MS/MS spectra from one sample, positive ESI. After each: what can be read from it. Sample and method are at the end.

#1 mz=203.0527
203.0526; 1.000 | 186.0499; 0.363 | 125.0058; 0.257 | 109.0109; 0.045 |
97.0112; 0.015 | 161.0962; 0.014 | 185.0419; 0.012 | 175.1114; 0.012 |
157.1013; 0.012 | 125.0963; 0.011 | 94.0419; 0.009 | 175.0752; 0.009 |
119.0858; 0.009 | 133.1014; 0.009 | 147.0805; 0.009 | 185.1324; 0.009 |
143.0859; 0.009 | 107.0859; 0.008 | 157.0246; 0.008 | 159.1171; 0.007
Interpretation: Tentatively Diphenylsulfoxide, [O-][S+](c1ccccc1)c1ccccc1 (C12H10OS, [M+H]+). Elutes at 425 s.
Structure candidates for C12H10OS [M+H]+, most likely first: Diphenylsulfoxide, [O-][S+](c1ccccc1)c1ccccc1, p=55%; something else, p=45%
Peak formulas, by exact mass: 97.0112 C5H5S+ (loss of C7H6O); 109.0109 C6H5S+ (loss of C6H6O); 125.0058 C6H5OS+ (loss of C6H6); 186.0499 C12H10S+•; 203.0526 C12H11OS+ precursor

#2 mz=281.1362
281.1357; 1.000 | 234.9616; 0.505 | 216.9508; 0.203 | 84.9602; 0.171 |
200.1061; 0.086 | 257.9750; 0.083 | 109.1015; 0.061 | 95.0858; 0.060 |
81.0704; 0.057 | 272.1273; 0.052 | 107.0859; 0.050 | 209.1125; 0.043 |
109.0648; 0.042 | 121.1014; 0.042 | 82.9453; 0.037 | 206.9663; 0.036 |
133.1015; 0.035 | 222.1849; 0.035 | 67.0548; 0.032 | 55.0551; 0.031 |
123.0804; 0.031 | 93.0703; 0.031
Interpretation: The ion is C13H22NaO5+. This ion alone may not settle the call. Elutes at 430 s.

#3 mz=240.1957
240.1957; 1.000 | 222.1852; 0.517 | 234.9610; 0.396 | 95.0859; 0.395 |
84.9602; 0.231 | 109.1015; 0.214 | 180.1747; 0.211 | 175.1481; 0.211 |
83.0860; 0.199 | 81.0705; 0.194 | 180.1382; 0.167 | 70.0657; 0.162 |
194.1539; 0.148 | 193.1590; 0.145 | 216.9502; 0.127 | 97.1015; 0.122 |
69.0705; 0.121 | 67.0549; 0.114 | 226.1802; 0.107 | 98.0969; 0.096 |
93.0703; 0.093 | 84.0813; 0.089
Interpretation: Tentative composition C14H26NO2+. Elutes at 465 s.
Peak formulas, by exact mass: 67.0549 C5H7+ (loss of C9H19NO2); 69.0705 C5H9+ (loss of C9H17NO2); 70.0657 C4H8N+ (loss of C10H18O2); 81.0705 C6H9+ (loss of C8H17NO2); 83.0860 C6H11+ (loss of C8H15NO2); 84.0813 C5H10N+ (loss of C9H16O2); 93.0703 C7H9+ (loss of C7H17NO2); 95.0859 C7H11+ (loss of C7H15NO2); 97.1015 C7H13+ (loss of C7H13NO2); 98.0969 C6H12N+ (loss of C8H14O2); 109.1015 C8H13+ (loss of C6H13NO2); 175.1481 C13H19+ (loss of CH7NO2); 180.1382 C11H18NO+ (loss of C3H8O); 180.1747 C12H22N+ (loss of C2H4O2); 193.1590 C13H21O+ (loss of CH5NO); 194.1539 C12H20NO+ (loss of C2H6O); 222.1852 C14H24NO+ (loss of H2O); 226.1802 C13H24NO2+ (loss of CH2); 240.1957 C14H26NO2+ precursor

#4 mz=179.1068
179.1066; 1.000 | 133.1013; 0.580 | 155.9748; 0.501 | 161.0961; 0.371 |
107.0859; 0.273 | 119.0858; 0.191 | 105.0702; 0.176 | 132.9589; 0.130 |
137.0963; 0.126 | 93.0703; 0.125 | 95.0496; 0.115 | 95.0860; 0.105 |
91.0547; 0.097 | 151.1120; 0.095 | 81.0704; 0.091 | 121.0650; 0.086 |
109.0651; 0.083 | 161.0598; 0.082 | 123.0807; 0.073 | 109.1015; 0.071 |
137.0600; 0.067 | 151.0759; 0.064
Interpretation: Likely formula C11H14O2 ([M+H]+, ion C11H15O2+). Elutes at 428 s.
Structure candidates, most likely first: Loliolide, CC1(C)CC(O)CC2(C)OC(=O)C=C12 as [M+H-H2O]+, p=19%; 4a,7-dimethyl-6,8a-dihydro-5H-chromen-2-one, CC1=CC2OC(=O)C=CC2(C)CC1 as [M+H]+, p=4%; something else, p=77%
Peak formulas, by exact mass: 81.0704 C6H9+ (loss of C5H6O2); 91.0547 C7H7+ (loss of C4H8O2); 93.0703 C7H9+ (loss of C4H6O2); 95.0496 C6H7O+ (loss of C5H8O); 95.0860 C7H11+ (loss of C4H4O2); 105.0702 C8H9+ (loss of C3H6O2); 107.0859 C8H11+ (loss of C3H4O2); 109.0651 C7H9O+ (loss of C4H6O); 109.1015 C8H13+ (loss of C3H2O2); 119.0858 C9H11+ (loss of C2H4O2); 121.0650 C8H9O+ (loss of C3H6O); 123.0807 C8H11O+ (loss of C3H4O); 133.1013 C10H13+ (loss of CH2O2); 137.0600 C8H9O2+ (loss of C3H6); 137.0963 C9H13O+ (loss of C2H2O); 151.0759 C9H11O2+ (loss of C2H4); 151.1120 C10H15O+ (loss of CO); 161.0961 C11H13O+ (loss of H2O); 179.1066 C11H15O2+ precursor

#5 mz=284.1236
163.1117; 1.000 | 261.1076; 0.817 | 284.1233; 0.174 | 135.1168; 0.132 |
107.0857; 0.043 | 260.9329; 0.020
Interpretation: Unknown. Elutes at 462 s.

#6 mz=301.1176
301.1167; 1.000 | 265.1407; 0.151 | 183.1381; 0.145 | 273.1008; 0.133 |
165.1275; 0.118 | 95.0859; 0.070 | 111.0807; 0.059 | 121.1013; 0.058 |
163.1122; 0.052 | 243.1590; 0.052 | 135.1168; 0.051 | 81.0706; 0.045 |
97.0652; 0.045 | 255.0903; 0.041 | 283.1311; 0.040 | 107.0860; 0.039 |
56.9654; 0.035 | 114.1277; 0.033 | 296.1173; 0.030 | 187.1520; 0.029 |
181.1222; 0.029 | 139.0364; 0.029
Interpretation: Mass differences fit HCl to 265.1407. Fragments with one fitting formula: 165.1275 C11H17O+, 163.1122 C11H15O+, 135.1168 C10H15+, 121.1013 C9H13+, 114.1277 C7H16N+, 111.0807 C7H11O+, 107.0860 C8H11+, 97.0652 C6H9O+, 95.0859 C7H11+, 81.0706 C6H9+. Elutes at 460 s.

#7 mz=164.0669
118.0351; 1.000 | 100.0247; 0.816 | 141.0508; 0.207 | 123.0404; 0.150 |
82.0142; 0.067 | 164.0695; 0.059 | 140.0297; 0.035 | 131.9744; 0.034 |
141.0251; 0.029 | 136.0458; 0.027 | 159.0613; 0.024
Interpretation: Probably not a sample metabolite as such: magnesium adduct ion, MgC6H10N3O+. Elutes at 475 s.

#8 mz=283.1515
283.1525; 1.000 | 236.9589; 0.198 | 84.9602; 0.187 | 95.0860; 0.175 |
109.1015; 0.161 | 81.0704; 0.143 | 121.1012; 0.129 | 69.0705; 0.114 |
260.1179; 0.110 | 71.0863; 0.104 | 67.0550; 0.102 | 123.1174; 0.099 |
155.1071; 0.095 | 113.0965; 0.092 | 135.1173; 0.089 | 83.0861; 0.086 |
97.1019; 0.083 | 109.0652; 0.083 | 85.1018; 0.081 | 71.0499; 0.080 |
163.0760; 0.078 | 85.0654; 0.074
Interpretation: Tentative composition C13H24NaO5+. This ion alone may not settle the call. Elutes at 474 s.
Peak formulas, by exact mass: 67.0550 C5H7+; 69.0705 C5H9+; 71.0499 C4H7O+; 71.0863 C5H11+; 81.0704 C6H9+; 83.0861 C6H11+; 85.0654 C5H9O+ (loss of C8H15NaO4); 85.1018 C6H13+ (loss of C7H11NaO5); 95.0860 C7H11+ (loss of C6H13NaO5); 97.1019 C7H13+ (loss of C6H11NaO5); 109.0652 C7H9O+ (loss of C6H15NaO4); 109.1015 C8H13+ (loss of C5H11NaO5); 113.0965 C7H13O+ (loss of C6H11NaO4); 121.1012 C9H13+ (loss of C4H11NaO5); 123.1174 C9H15+ (loss of C4H9NaO5); 135.1173 C10H15+ (loss of C3H9NaO5); 155.1071 C9H15O2+ (loss of C4H9NaO3); 163.0760 C10H11O2+ (loss of C3H13NaO3); 283.1525 C13H24NaO5+ precursor

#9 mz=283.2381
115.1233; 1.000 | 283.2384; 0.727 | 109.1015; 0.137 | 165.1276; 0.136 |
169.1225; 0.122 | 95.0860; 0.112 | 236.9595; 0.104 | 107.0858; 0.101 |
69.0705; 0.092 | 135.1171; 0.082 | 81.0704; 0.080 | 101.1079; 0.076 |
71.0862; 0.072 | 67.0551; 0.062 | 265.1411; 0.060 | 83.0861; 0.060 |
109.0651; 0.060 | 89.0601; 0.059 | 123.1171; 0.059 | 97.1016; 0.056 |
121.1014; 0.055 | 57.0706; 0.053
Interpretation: Likely formula C16H30N2O2 ([M+H]+, ion C16H31N2O2+). Elutes at 440 s.
Peak formulas, by exact mass: 57.0706 C4H9+; 67.0551 C5H7+; 69.0705 C5H9+; 71.0862 C5H11+; 81.0704 C6H9+; 83.0861 C6H11+; 95.0860 C7H11+ (loss of C9H20N2O2); 97.1016 C7H13+ (loss of C9H18N2O2); 101.1079 C5H13N2+ (loss of C11H18O2); 107.0858 C8H11+ (loss of C8H20N2O2); 109.0651 C7H9O+ (loss of C9H22N2O); 109.1015 C8H13+ (loss of C8H18N2O2); 115.1233 C6H15N2+ (loss of C10H16O2); 121.1014 C9H13+ (loss of C7H18N2O2); 123.1171 C9H15+ (loss of C7H16N2O2); 135.1171 C10H15+ (loss of C6H16N2O2); 165.1276 C11H17O+ (loss of C5H14N2O); 169.1225 C10H17O2+ (loss of C6H14N2); 283.2384 C16H31N2O2+ precursor

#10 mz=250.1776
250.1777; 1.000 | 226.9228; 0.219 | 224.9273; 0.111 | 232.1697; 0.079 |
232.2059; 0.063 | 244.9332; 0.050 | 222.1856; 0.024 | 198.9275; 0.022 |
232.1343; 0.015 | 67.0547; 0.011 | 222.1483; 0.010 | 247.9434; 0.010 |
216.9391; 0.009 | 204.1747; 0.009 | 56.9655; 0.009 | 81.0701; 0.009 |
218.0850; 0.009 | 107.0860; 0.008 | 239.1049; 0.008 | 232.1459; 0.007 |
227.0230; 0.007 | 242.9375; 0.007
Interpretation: The ion is C13H25NNaO2+. This ion alone may not settle the call. Elutes at 466 s.

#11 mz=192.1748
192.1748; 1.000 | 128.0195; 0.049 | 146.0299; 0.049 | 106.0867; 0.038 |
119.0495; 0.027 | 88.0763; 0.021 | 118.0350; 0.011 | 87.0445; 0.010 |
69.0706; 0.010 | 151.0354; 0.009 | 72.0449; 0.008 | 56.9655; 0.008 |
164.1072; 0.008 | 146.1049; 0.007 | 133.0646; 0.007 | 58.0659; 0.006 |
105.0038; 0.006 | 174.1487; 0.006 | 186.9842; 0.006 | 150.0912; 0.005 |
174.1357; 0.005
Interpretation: Tentative composition C13H22N+. This ion alone may not settle the call. Elutes at 432 s.

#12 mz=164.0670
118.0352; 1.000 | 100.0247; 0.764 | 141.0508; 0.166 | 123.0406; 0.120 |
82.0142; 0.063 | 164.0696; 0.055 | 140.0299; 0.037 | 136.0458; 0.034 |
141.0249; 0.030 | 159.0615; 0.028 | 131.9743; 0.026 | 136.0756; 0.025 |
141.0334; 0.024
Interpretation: Probably not a sample metabolite as such: magnesium adduct ion, MgC6H10N3O+. Elutes at 427 s.

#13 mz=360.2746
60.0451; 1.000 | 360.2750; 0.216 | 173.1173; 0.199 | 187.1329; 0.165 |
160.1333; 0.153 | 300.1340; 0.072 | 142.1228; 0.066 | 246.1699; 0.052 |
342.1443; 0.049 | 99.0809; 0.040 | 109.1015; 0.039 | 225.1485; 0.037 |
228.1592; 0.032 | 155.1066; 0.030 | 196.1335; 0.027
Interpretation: Likely formula C19H37NO5 ([M+H]+, ion C19H38NO5+). Elutes at 435 s.
Peak formulas, by exact mass: 60.0451 C2H6NO+; 142.1228 C8H16NO+; 160.1333 C8H18NO2+; 173.1173 C9H17O3+ (loss of C10H21NO2); 187.1329 C10H19O3+ (loss of C9H19NO2); 246.1699 C12H24NO4+ (loss of C7H14O); 360.2750 C19H38NO5+ precursor

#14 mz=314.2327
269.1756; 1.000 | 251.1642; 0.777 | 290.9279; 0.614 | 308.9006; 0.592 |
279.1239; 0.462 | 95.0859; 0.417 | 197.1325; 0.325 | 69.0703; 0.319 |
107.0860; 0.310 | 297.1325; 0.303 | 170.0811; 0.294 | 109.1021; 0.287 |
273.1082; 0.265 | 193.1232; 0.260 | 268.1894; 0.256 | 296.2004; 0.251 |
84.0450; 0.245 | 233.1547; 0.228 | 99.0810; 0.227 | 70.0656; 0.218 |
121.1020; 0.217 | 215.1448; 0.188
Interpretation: Tentative composition C17H32NO4+. Elutes at 425 s.
Peak formulas, by exact mass: 69.0703 C5H9+; 70.0656 C4H8N+; 84.0450 C4H6NO+; 95.0859 C7H11+; 99.0810 C6H11O+; 107.0860 C8H11+; 109.1021 C8H13+; 121.1020 C9H13+ (loss of C8H19NO4); 170.0811 C8H12NO3+ (loss of C9H20O); 197.1325 C15H17+ (loss of C2H15NO4); 233.1547 C15H21O2+ (loss of C2H11NO2); 251.1642 C15H23O3+ (loss of C2H9NO); 269.1756 C15H25O4+ (loss of C2H7N)

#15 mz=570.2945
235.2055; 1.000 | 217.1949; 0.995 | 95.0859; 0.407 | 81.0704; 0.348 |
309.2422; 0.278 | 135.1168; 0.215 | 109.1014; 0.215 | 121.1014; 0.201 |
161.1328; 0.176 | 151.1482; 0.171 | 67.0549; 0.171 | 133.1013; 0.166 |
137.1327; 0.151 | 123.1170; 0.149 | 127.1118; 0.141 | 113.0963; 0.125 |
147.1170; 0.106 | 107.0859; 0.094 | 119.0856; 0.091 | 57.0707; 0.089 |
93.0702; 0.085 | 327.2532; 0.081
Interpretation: Likely formula C25H44O11S ([M+NH4]+, ion C25H48NO11S+). Elutes at 466 s.
Peak formulas, by exact mass: 57.0707 C4H9+; 67.0549 C5H7+; 81.0704 C6H9+; 93.0702 C7H9+; 95.0859 C7H11+; 107.0859 C8H11+; 109.1014 C8H13+; 113.0963 C7H13O+; 119.0856 C9H11+; 121.1014 C9H13+; 123.1170 C9H15+; 127.1118 C8H15O+; 133.1013 C10H13+; 135.1168 C10H15+; 137.1327 C10H17+; 147.1170 C11H15+; 151.1482 C11H19+; 161.1328 C12H17+; 217.1949 C16H25+; 235.2055 C16H27O+; 327.2532 C19H35O4+

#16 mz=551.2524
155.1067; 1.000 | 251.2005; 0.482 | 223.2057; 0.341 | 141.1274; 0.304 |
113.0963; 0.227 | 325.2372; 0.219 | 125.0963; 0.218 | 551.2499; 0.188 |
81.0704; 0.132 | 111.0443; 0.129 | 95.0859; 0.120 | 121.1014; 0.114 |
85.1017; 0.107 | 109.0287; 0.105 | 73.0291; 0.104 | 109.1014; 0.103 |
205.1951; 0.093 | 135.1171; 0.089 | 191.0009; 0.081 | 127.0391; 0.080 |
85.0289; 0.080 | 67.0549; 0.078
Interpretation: Fragments with one fitting formula: 155.1067 C9H15O2+, 141.1274 C9H17O+, 135.1171 C10H15+, 127.0391 C6H7O3+, 125.0963 C8H13O+, 121.1014 C9H13+, 113.0963 C7H13O+, 111.0443 C6H7O2+, 109.1014 C8H13+, 109.0287 C6H5O2+, 95.0859 C7H11+, 85.1017 C6H13+, 85.0289 C4H5O2+, 81.0704 C6H9+, 73.0291 C3H5O2+, 67.0549 C5H7+. Candidate ion formulas, none certain: C25H43O11S+ (score 0.14, explains 94%). Elutes at 478 s.

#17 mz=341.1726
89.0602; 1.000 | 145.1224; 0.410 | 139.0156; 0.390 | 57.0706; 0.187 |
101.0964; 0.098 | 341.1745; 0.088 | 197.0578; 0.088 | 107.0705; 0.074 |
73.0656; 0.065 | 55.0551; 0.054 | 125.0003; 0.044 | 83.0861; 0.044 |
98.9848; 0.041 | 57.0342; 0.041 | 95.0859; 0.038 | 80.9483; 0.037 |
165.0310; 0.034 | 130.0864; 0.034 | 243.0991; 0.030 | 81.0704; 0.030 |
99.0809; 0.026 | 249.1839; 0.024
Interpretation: Tentative composition C14H30O7P+. Elutes at 452 s.
Peak formulas, by exact mass: 55.0551 C4H7+; 57.0342 C3H5O+; 57.0706 C4H9+; 73.0656 C4H9O+; 83.0861 C6H11+; 89.0602 C4H9O2+; 98.9848 H4O4P+; 101.0964 C6H13O+; 107.0705 C4H11O3+; 125.0003 C2H6O4P+; 139.0156 C3H8O4P+; 145.1224 C8H17O2+ (loss of C6H13O5P); 197.0578 C6H14O5P+ (loss of C8H16O2); 341.1745 C14H30O7P+ precursor

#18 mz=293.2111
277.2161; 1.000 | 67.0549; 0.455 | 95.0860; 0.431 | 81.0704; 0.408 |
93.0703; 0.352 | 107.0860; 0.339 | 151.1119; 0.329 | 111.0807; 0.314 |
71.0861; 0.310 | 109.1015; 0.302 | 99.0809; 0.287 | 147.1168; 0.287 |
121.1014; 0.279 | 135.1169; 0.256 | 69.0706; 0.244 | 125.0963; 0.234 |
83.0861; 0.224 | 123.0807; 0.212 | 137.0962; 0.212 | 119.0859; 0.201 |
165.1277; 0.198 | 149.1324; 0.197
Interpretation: The ion is C18H29O3+. Elutes at 444 s.
Peak formulas, by exact mass: 67.0549 C5H7+; 69.0706 C5H9+; 71.0861 C5H11+; 81.0704 C6H9+; 83.0861 C6H11+; 93.0703 C7H9+; 95.0860 C7H11+ (loss of C11H18O3); 99.0809 C6H11O+ (loss of C12H18O2); 107.0860 C8H11+ (loss of C10H18O3); 109.1015 C8H13+ (loss of C10H16O3); 111.0807 C7H11O+ (loss of C11H18O2); 119.0859 C9H11+ (loss of C9H18O3); 121.1014 C9H13+ (loss of C9H16O3); 123.0807 C8H11O+ (loss of C10H18O2); 125.0963 C8H13O+ (loss of C10H16O2); 135.1169 C10H15+ (loss of C8H14O3); 137.0962 C9H13O+ (loss of C9H16O2); 147.1168 C11H15+ (loss of C7H14O3); 149.1324 C11H17+ (loss of C7H12O3); 151.1119 C10H15O+ (loss of C8H14O2); 165.1277 C11H17O+ (loss of C7H12O2)

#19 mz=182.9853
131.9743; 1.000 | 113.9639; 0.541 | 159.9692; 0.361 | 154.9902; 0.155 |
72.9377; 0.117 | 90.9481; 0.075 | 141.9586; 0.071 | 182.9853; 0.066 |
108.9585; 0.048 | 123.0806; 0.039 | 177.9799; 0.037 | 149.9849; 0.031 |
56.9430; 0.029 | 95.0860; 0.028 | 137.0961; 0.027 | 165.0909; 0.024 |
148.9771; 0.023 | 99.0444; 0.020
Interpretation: Likely inorganic or metal-containing ion. This scan alone may not settle the call. Elutes at 442 s.

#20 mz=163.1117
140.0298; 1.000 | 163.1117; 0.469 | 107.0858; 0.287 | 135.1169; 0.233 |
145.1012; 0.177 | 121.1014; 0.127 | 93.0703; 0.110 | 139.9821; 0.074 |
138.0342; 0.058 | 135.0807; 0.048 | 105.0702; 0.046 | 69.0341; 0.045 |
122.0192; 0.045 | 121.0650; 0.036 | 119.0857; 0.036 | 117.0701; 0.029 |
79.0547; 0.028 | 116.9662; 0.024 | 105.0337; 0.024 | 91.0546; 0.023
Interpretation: The ion is C11H15O+. Elutes at 470 s.

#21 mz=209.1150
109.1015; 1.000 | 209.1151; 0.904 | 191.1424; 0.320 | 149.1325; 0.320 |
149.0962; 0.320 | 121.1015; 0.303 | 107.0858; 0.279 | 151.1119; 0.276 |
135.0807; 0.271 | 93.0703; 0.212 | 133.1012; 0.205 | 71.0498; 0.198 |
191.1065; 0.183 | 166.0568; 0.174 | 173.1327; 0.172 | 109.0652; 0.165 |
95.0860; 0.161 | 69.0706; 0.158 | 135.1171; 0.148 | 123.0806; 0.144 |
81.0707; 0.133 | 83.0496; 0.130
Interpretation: Likely formula C10H18O3 ([M+Na]+, ion C10H18NaO3+). Elutes at 432 s.
Peak formulas, by exact mass: 69.0706 C5H9+ (loss of C5H9NaO3); 71.0498 C4H7O+ (loss of C6H11NaO2); 81.0707 C6H9+ (loss of C4H9NaO3); 83.0496 C5H7O+ (loss of C5H11NaO2); 93.0703 C7H9+ (loss of C3H9NaO3); 95.0860 C7H11+ (loss of C3H7NaO3); 107.0858 C8H11+ (loss of C2H7NaO3); 109.0652 C7H9O+ (loss of C3H9NaO2); 109.1015 C8H13+ (loss of C2H5NaO3); 121.1015 C9H13+ (loss of CH5NaO3); 123.0806 C8H11O+ (loss of C2H7NaO2); 133.1012 C10H13+ (loss of H5NaO3); 135.0807 C9H11O+ (loss of CH7NaO2); 135.1171 C10H15+ (loss of H3NaO3); 149.0962 C10H13O+ (loss of H5NaO2); 151.1119 C10H15O+ (loss of H3NaO2); 209.1151 C10H18NaO3+ precursor

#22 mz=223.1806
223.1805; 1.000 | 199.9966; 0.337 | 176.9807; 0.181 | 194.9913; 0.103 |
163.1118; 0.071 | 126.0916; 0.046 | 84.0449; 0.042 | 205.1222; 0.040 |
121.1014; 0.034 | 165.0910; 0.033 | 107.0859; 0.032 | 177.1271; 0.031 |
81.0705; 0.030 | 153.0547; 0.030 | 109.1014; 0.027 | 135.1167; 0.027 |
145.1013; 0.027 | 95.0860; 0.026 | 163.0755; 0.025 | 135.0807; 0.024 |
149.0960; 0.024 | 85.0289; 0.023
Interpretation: Fragments with one fitting formula: 163.1118 C11H15O+, 149.0960 C10H13O+, 135.1167 C10H15+, 135.0807 C9H11O+, 126.0916 C7H12NO+, 121.1014 C9H13+, 109.1014 C8H13+, 107.0859 C8H11+, 95.0860 C7H11+, 84.0449 C4H6NO+, 81.0705 C6H9+. Elutes at 447 s.

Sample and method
Source given for the study: environmental samples
This injection: method: laboratory 7; material: algae extract; extract: PPL solid-phase extraction
Study: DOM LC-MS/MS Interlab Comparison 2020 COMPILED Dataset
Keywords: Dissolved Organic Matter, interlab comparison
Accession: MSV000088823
